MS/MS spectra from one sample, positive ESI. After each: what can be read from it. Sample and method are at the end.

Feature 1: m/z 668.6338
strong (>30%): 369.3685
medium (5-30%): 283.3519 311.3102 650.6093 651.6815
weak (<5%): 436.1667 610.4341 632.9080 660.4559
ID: Ion formula C45H82NO2+; adduct and structure open. This scan alone may not settle the call. Much of the strong signal is not assigned to this ion. Observed at 29.2 min.

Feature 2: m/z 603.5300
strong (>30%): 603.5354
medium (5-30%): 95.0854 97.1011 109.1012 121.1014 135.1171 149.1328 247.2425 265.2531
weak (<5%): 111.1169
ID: By mass alone: 149.1328 C11H17+, 135.1171 C10H15+, 121.1014 C9H13+, 111.1169 C8H15+, 109.1012 C8H13+, 97.1011 C7H13+, 95.0854 C7H11+. No confident formula. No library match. Observed at 28.8 min.

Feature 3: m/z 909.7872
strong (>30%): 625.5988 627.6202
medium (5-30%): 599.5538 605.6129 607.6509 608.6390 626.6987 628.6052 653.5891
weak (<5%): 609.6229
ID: Ion formula C57H106NaO6+; adduct and structure open. This scan alone may not settle the call. Observed at 28.7 min.

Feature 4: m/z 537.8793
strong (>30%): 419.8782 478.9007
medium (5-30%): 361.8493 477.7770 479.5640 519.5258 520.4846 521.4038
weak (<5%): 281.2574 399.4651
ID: Likely inorganic or metal-containing ion. This scan alone may not settle the call. Confidence 0.78. Observed at 29.0 min.

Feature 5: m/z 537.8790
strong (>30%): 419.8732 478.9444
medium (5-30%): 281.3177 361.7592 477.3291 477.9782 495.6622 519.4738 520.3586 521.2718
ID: Likely inorganic or metal-containing ion. Confidence 0.80. Observed at 29.6 min.

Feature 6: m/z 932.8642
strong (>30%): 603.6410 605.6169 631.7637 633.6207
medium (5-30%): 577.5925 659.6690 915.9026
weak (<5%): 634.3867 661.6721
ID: Best ion formula, uncertain: C59H114NO6+. Observed at 29.4 min.
Assigned peaks: 577.5925 C39H77O2+ | 633.6207 C42H81O3+ | 659.6690 C45H87O2+

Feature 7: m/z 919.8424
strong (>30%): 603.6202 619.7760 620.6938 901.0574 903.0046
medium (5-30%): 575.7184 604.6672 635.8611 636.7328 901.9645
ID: Best ion formula, uncertain: C57H111N2O6+. This ion alone may not settle the call. Observed at 28.8 min.

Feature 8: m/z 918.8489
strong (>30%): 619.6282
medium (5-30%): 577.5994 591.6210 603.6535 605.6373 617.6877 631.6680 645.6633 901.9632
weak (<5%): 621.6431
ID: Ion formula C58H112NO6+; adduct and structure open. This scan alone may not settle the call. Observed at 29.0 min.

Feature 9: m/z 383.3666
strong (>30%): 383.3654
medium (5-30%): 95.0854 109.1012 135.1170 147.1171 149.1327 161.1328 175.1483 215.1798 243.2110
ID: Ion formula C28H47+; adduct and structure open. Class: Steroids and steroid derivatives. Confidence 1.00. Observed at 28.8 min.
Candidates, with the chance of each: Campesterol, CC(C)C(C)CCC(C)C1CCC2C3CC=C4CC(O)CCC4(C)C3CCC12C as [M+H-H2O]+, p=0.30 | 6alpha-hydroxycampestanol, CC(C)C(C)CCC(C)C1CCC2C3CC(O)C4CC(O)CCC4(C)C3CCC12C as [M+H-2H2O]+, p=0.04 | something else, p=0.66
Assigned peaks: 95.0854 C7H11+ | 109.1012 C8H13+ | 135.1170 C10H15+ | 147.1171 C11H15+ | 149.1327 C11H17+ | 161.1328 C12H17+ | 175.1483 C13H19+ | 215.1798 C16H23+ | 243.2110 C18H27+ | 383.3654 precursor

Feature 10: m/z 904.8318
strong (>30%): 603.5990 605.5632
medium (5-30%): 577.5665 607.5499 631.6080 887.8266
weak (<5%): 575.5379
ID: Best ion formula, uncertain: C57H110NO6+. This scan alone may not settle the call. Observed at 28.8 min.

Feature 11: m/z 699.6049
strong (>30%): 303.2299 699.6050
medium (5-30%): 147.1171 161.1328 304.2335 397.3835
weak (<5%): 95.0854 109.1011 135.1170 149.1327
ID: Likely SE 29:1/18:2, CCCCCC=CCC=CCCCCCCCC(=O)OC1CCC2(C)C(=CCC3C2CCC2(C)C(C(C)CCC(CC)C(C)C)CCC32)C1 or a close isomer (C47H80O2, [M+Na]+). Class: Steroids and steroid derivatives. Confidence 0.78. Observed at 29.0 min.
Candidates for C47H80O2 [M+Na]+, with the chance of each: SE 29:1/18:2, CCCCCC=CCC=CCCCCCCCC(=O)OC1CCC2(C)C(=CCC3C2CCC2(C)C(C(C)CCC(CC)C(C)C)CCC32)C1, p=0.78 | something else, p=0.22
Assigned peaks: 147.1171 C11H15+ | 161.1328 C12H17+ | 303.2299 C18H32NaO2+ | 397.3835 C29H49+ | 699.6050 precursor

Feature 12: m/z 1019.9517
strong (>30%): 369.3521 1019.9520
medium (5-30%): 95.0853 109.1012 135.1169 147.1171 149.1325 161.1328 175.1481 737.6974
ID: Ion C72H123O2+, likely [M+H]+ of C72H122O2; structure open. This scan alone may not settle the call. Confidence 0.71. Observed at 29.2 min.
Candidates for C72H122O2 [M+H]+, with the chance of each: CC(C)CCCC(C)C1CCC2C3CC=C4CC(CCCCCCCCC=CCCCCCCCC(=O)OC5CCC6(C)C(=CCC7C6CCC6(C)C(C(C)CCCC(C)C)CCC76)C5)CCC4(C)C3CCC12C, p=0.25 | something else, p=0.75
Assigned peaks: 95.0853 C7H11+ | 109.1012 C8H13+ | 135.1169 C10H15+ | 147.1171 C11H15+ | 149.1325 C11H17+ | 161.1328 C12H17+ | 175.1481 C13H19+ | 369.3521 C27H45+ | 737.6974 C54H89+ | 1019.9520 precursor

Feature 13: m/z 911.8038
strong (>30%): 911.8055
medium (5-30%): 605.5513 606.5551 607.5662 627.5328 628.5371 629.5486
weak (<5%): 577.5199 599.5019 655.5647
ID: Ion C57H108NaO6+, likely [M+Na]+ of C57H108O6; structure open. Class: Glycerolipids. Confidence 0.87. Observed at 29.4 min.
Assigned peaks: 577.5199 C37H69O4+ | 599.5019 C37H68NaO4+ | 605.5513 C39H73O4+ | 627.5328 C39H72NaO4+ | 655.5647 C41H76NaO4+ | 911.8055 precursor

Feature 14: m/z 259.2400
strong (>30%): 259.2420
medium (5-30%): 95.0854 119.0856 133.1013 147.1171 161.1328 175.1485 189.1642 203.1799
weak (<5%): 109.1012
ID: By mass alone: 109.1012 C8H13+, 95.0854 C7H11+. No confident formula. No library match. Observed at 29.3 min.

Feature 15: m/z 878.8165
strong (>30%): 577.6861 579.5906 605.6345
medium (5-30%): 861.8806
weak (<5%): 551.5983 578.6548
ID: Best ion formula, uncertain: C55H108NO6+. This scan alone may not settle the call. Observed at 28.7 min.

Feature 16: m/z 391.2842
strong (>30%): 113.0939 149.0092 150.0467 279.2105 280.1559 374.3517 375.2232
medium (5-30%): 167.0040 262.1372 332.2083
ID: Best ion formula, uncertain: C24H39O4+. Much of the strong signal is not assigned to this ion. Observed at 30.1 min.

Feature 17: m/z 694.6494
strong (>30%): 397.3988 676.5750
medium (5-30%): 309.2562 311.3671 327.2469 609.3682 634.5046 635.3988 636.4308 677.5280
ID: Best ion formula, uncertain: C47H84NO2+. Much of the strong signal is not assigned to this ion. Observed at 29.1 min.

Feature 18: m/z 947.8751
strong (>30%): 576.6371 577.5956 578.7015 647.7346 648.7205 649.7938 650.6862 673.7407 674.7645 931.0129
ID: Best ion formula, uncertain: C59H115N2O6+. This scan alone may not settle the call. Observed at 29.5 min.

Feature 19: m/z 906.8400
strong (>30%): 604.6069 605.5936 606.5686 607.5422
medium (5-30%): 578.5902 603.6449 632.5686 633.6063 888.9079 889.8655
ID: Best ion formula, uncertain: C57H110NO6+. What was isolated is the M+2 isotope of that ion. Observed at 28.7 min.

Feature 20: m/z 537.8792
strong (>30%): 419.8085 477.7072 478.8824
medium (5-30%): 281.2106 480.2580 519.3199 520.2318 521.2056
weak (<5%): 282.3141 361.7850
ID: Likely inorganic or metal-containing ion. This scan alone may not settle the call. Confidence 0.78. Observed at 30.0 min.

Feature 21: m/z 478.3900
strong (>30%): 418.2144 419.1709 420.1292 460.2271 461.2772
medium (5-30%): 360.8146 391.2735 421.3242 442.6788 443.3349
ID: Best ion formula, uncertain: C29H52NO4+. This scan alone may not settle the call. Observed at 30.0 min.

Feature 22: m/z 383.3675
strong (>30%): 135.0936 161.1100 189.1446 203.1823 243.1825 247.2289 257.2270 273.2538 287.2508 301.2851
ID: Ion formula C28H47+; adduct and structure open. This scan alone may not settle the call. Observed at 29.6 min.

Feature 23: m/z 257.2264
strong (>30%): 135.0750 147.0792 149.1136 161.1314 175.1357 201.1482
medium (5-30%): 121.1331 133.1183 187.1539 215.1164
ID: Ion formula C19H29+; adduct and structure open. This scan alone may not settle the call. Much of the strong signal is not assigned to this ion. Observed at 29.3 min.

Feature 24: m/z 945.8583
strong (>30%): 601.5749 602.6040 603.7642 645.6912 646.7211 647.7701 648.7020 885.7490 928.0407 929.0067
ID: Best ion formula, uncertain: C59H113N2O6+. This ion alone may not settle the call. Observed at 28.8 min.

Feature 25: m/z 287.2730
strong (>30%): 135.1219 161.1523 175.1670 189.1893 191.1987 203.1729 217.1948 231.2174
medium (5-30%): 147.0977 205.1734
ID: Ion formula C21H35+; adduct and structure open. This scan alone may not settle the call. Much of the strong signal is not assigned to this ion. Observed at 29.3 min.

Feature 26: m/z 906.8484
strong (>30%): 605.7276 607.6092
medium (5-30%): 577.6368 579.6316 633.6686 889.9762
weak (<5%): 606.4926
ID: Ion formula C57H112NO6+; adduct and structure open. This scan alone may not settle the call. Observed at 29.4 min.

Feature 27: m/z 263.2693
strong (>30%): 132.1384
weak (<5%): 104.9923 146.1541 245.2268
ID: Best ion formula, uncertain: C14H35N2O2+. Confidence 0.74. Observed at 29.0 min.
Assigned peaks: 132.1384 C7H18NO+

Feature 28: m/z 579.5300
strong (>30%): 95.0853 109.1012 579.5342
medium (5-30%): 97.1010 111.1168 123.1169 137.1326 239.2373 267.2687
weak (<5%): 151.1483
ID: By mass alone: 151.1483 C11H19+, 137.1326 C10H17+, 123.1169 C9H15+, 111.1168 C8H15+, 109.1012 C8H13+, 97.1010 C7H13+, 95.0853 C7H11+. No confident formula. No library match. Observed at 28.8 min.

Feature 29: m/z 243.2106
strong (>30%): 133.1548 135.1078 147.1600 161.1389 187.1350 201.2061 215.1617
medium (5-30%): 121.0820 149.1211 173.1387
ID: Ion formula C18H27+; adduct and structure open. This scan alone may not settle the call. Much of the strong signal is not assigned to this ion. Observed at 29.3 min.

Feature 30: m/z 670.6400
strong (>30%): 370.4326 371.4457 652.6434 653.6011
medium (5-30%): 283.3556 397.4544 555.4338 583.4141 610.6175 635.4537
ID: Best ion formula, uncertain: C45H82NO2+. What was isolated is the M+2 isotope of that ion. Observed at 29.3 min.

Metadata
Organism: Homo sapiens
Mass spectrometer: LTQ Velos ETD
Run details: method: LC-MS/MS lipidomics, positive mode; material: blood plasma; clinical group: undiagnosed disease network participant (proband or relative)
Data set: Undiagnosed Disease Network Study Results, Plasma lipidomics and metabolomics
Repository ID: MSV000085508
